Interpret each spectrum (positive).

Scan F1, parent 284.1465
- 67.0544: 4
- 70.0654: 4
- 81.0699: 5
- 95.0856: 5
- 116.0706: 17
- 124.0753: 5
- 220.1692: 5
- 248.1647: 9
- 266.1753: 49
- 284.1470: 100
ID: Tentative composition C12H23NNaO5+. Another ion of the same compound would help confirm this. RT 161 s.

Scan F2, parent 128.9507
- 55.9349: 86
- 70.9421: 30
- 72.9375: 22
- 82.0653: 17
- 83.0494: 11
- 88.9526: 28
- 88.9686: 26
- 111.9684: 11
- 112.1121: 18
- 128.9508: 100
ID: Likely inorganic or metal-containing ion. RT 146 s.

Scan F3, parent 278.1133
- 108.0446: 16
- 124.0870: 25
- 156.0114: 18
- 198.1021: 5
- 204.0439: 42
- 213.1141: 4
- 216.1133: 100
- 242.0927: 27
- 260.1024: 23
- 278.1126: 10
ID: Composition C13H16N3O4+; not identified further. A better scan would help confirm this. RT 139 s.
Assigned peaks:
  108.0446 C6H6NO+ loss of C7H10N2O3
  124.0870 C6H10N3+ loss of C7H6O4
  198.1021 C12H12N3+ loss of CH4O4
  216.1133 C12H14N3O+ loss of CH2O3
  242.0927 C13H12N3O2+ loss of 2 H2O
  260.1024 C13H14N3O3+ loss of H2O
  278.1126 precursor

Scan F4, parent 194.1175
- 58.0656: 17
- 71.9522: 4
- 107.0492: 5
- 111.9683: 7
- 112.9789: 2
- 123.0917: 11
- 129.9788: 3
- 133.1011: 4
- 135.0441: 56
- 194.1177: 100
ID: [M]+ of C11H16NO2; a weak lead is (4-carboxyphenyl)methyl-trimethylazanium, C[N+](C)(C)Cc1ccc(C(=O)O)cc1 or something close to it. RT 160 s.
Possible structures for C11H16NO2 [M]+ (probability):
  (4-carboxyphenyl)methyl-trimethylazanium, C[N+](C)(C)Cc1ccc(C(=O)O)cc1, p=47%
  (3-carboxyphenyl)methyl-trimethylazanium, C[N+](C)(C)Cc1cccc(C(=O)O)c1, p=6%
  other, p=47%
Assigned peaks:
  58.0656 C3H8N+ loss of C8H8O2
  107.0492 C7H7O+ loss of C4H9NO
  133.1011 C10H13+ loss of CH3NO2
  135.0441 C8H7O2+ loss of C3H9N
  194.1177 precursor

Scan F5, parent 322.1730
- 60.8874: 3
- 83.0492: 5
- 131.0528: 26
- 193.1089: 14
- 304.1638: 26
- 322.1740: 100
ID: Mass differences fit H2O to 304.1638. Small ions: 83.0492 C5H7O+. Formula: undetermined. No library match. RT 139 s.

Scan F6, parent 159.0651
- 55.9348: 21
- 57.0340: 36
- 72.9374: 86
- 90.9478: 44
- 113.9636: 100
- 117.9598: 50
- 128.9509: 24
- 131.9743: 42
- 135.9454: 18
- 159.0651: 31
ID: Tentative composition C7H11O4+. A better scan would help confirm this. Much of the strong signal is not assigned to this ion. RT 148 s.

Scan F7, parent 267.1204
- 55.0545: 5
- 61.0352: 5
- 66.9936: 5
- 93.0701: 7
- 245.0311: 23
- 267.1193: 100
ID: Tentative composition C12H20NaO5+. Another ion of the same compound would help confirm this. RT 163 s.

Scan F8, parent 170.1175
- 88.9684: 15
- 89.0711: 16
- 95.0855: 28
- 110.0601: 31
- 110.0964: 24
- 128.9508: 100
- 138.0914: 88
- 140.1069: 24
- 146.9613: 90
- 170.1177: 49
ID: Ion C9H16NO2+, likely [M+H]+ of C9H15NO2; structure open. RT 154 s.

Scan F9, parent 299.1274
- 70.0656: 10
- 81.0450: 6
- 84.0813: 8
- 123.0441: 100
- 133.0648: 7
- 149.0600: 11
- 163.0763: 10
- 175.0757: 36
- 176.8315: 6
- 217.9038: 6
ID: Small ions: 123.0441 C7H7O2+, 84.0813 C5H10N+, 81.0450 C4H5N2+, 70.0656 C4H8N+. Formula: undetermined. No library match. RT 151 s.

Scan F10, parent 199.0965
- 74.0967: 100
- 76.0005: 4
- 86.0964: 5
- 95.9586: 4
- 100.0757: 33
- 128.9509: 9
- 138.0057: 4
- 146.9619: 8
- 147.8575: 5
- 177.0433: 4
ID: Tentative composition C10H15O4+. A better scan would help confirm this. Much of the strong signal is not assigned to this ion. RT 146 s.

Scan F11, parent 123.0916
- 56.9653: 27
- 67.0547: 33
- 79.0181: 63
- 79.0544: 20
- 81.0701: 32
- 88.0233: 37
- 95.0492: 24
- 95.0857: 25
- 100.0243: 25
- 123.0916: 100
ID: Tentative composition C7H11N2+. A better scan would help confirm this. RT 138 s.

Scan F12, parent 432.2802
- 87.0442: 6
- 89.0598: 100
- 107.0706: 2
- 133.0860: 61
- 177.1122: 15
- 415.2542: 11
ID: [M+NH4]+ of C18H38O10, probably Nonaethylene glycol, OCCOCCOCCOCCOCCOCCOCCOCCOCCO. Likely class: Organooxygen compounds. RT 157 s.
Possible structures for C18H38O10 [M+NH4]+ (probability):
  Nonaethylene glycol, OCCOCCOCCOCCOCCOCCOCCOCCOCCO, p=88%
  other, p=12%
Assigned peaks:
  87.0442 C4H7O2+
  89.0598 C4H9O2+
  133.0860 C6H13O3+
  177.1122 C8H17O4+
  415.2542 C18H39O10+ loss of NH3

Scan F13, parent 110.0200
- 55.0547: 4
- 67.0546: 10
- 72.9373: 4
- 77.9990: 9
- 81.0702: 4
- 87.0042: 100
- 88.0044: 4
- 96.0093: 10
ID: Reads as magnesium adduct ion (MgC2H4N3O+). A better scan would help confirm this. RT 143 s.

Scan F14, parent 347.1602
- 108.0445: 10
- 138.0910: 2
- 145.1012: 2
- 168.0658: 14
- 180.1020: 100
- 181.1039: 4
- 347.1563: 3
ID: Tentative composition C18H23N2O5+. A better scan would help confirm this. RT 152 s.
Assigned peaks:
  108.0445 C6H6NO+
  168.0658 C8H10NO3+ loss of C10H13NO2
  180.1020 C10H14NO2+ loss of C8H9NO3
  347.1563 precursor

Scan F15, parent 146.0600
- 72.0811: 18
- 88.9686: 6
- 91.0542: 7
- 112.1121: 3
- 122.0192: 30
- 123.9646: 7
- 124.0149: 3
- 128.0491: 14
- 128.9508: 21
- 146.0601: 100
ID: Tentative composition C9H8NO+. RT 138 s.

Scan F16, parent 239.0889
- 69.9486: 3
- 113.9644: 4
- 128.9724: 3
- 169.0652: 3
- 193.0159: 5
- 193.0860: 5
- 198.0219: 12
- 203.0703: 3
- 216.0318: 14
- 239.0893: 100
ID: Tentative composition C10H16NaO5+. Another ion of the same compound would help confirm this. RT 154 s.

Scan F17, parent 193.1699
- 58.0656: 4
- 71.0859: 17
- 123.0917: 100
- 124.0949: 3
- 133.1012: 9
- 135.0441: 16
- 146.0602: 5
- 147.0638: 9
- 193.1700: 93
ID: Tentative composition C12H21N2+. RT 138 s.
Assigned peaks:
  58.0656 C3H8N+ loss of C9H13N
  71.0859 C5H11+ loss of C7H10N2
  123.0917 C7H11N2+ loss of C5H10
  133.1012 C10H13+ loss of C2H8N2
  193.1700 precursor

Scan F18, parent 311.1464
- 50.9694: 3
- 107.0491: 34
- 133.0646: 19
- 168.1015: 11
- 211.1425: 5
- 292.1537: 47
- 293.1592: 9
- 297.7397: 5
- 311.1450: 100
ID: Tentative composition C14H24NaO6+. A better scan would help confirm this. RT 150 s.

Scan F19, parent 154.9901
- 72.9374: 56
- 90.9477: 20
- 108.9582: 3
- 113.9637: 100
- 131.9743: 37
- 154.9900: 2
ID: Likely inorganic or metal-containing ion. RT 162 s.

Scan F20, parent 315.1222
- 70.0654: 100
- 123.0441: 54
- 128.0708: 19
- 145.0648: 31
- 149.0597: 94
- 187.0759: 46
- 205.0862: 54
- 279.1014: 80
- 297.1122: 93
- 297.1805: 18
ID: Mass differences fit H2O to 297.1122, 2 H2O to 279.1014. Small ions: 128.0708 C6H10NO2+, 123.0441 C7H7O2+, 70.0654 C4H8N+. Possible markers: 70.0654 (proline immonium). Formula: undetermined. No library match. RT 161 s.

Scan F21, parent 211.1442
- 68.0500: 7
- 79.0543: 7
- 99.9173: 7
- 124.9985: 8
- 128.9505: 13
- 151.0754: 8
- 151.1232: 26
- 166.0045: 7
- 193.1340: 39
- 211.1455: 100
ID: Ion C11H19N2O2+, likely [M+H]+ of C11H18N2O2; structure open. RT 140 s.
Assigned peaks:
  68.0500 C4H6N+ loss of C7H13NO2
  79.0543 C6H7+ loss of C5H12N2O2
  151.0754 C9H11O2+ loss of C2H8N2
  151.1232 C9H15N2+ loss of C2H4O2
  193.1340 C11H17N2O+ loss of H2O
  211.1455 precursor

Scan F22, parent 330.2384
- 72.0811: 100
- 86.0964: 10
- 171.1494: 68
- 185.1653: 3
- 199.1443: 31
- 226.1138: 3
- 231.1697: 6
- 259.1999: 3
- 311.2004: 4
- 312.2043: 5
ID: Ion C16H32N3O4+, likely [M+H]+ of C16H31N3O4; structure open. RT 152 s.
Possible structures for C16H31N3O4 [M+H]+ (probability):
  Val-Val-Leu, CC(C)CC(NC(=O)C(NC(=O)C(N)C(C)C)C(C)C)C(=O)O, p=29%
  Val-Val-Ile, CCC(C)C(NC(=O)C(NC(=O)C(N)C(C)C)C(C)C)C(=O)O, p=18%
  other, p=53%
Assigned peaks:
  72.0811 C4H10N+
  86.0964 C5H12N+
  171.1494 C9H19N2O+ loss of C7H13NO3
  199.1443 C10H19N2O2+ loss of C6H13NO2
  231.1697 C11H23N2O3+ loss of C5H9NO

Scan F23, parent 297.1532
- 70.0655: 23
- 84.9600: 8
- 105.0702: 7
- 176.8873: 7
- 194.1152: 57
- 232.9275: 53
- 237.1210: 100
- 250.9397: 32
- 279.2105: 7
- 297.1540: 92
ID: Small ions: 105.0702 C8H9+, 70.0655 C4H8N+. Possible markers: 70.0655 (proline immonium). Formula: undetermined. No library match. RT 156 s.

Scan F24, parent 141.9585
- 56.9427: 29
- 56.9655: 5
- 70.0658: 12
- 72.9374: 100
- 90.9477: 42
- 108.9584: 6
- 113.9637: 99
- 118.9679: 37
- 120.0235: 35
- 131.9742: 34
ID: Likely inorganic or metal-containing ion. RT 162 s.

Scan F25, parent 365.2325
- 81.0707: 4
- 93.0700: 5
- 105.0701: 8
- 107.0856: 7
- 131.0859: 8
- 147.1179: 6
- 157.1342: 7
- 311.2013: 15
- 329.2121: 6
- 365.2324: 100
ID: Mass differences fit 2 H2O to 329.2121, 3 H2O to 311.2013. Small ions: 157.1342 C8H17N2O+, 131.0859 C10H11+, 107.0856 C8H11+, 105.0701 C8H9+, 93.0700 C7H9+. Formula: undetermined. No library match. RT 139 s.

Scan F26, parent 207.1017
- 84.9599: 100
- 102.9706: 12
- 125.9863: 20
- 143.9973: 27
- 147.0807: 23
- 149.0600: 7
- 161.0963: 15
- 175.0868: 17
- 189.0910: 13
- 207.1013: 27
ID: Reads as calcium adduct ion (CaC6H19N2O3+). RT 145 s.

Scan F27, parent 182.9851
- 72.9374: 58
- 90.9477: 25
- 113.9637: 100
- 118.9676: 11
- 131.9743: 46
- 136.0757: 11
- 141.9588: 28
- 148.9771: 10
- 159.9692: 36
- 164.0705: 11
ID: Likely inorganic or metal-containing ion. RT 157 s.

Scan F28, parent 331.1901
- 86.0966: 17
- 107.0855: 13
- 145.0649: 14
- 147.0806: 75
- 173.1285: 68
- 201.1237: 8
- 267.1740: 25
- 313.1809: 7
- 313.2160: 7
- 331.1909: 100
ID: Mass differences fit CH2O2 + H2O to 267.1740. Small ions: 173.1285 C8H17N2O2+, 107.0855 C8H11+, 86.0966 C5H12N+. Possible markers: 86.0966 (leucine or isoleucine immonium). Formula: undetermined. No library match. RT 157 s.

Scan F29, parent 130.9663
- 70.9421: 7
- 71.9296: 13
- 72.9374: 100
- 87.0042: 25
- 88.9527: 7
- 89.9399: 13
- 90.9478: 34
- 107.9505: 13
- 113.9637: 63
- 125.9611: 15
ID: Likely inorganic or metal-containing ion. RT 143 s.

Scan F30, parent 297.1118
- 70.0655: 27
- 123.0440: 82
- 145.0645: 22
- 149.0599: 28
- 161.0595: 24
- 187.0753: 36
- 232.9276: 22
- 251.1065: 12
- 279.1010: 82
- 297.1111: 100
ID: Mass differences fit H2O to 279.1010, CH2O2 to 251.1065. Small ions: 123.0440 C7H7O2+, 70.0655 C4H8N+. Possible markers: 70.0655 (proline immonium). Formula: undetermined. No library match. RT 161 s.

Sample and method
Organism or sample type: Rattus norvegicus
Instrument: Q Exactive
Preparation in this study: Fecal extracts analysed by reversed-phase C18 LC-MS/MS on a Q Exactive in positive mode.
Material: feces
Treatment: prebiotic diet
Setting: normal light-dark cycle
Data set: ONR Primary - Rat - fecal
Accession: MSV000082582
